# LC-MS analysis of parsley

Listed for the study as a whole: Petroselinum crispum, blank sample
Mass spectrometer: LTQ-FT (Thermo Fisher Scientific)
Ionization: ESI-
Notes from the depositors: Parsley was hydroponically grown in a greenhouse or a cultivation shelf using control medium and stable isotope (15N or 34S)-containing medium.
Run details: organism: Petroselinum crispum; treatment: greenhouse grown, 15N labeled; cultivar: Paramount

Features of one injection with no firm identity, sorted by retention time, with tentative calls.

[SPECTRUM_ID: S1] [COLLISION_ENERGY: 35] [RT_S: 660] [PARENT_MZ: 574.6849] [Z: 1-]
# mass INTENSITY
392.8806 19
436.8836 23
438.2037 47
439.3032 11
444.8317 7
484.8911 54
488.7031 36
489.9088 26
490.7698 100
Likely inorganic or metal-containing ion. (p = 0.65)

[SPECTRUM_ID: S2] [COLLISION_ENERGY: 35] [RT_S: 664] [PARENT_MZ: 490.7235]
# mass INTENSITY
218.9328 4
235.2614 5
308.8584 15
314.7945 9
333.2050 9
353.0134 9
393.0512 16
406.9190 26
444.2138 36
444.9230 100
Likely inorganic or metal-containing ion. (p = 0.65)

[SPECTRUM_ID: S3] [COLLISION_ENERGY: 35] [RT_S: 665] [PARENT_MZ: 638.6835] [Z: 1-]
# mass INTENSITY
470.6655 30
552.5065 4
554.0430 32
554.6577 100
Likely inorganic or metal-containing ion. (p = 0.65)

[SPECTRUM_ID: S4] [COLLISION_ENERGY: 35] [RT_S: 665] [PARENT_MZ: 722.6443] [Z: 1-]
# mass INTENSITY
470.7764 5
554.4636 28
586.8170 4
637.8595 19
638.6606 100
Ranked ion formulas (unconfirmed): C48H84NO3- 0.23.

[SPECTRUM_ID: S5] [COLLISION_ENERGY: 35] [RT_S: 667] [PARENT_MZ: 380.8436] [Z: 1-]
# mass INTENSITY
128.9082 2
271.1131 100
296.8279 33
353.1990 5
Likely inorganic or metal-containing ion. This scan alone may not settle the call. (p = 0.78)

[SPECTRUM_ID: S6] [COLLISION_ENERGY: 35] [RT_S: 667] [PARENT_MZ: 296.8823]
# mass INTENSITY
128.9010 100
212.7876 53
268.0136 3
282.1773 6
Likely inorganic or metal-containing ion. (p = 0.65)

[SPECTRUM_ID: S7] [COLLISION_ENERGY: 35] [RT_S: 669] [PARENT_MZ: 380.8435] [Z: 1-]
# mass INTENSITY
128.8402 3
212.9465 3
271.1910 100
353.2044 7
Likely inorganic or metal-containing ion. This scan alone may not settle the call. (p = 0.78)

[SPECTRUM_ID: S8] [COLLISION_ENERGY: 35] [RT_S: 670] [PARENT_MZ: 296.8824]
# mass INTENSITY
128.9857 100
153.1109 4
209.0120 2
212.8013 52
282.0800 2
Likely inorganic or metal-containing ion. (p = 0.65)
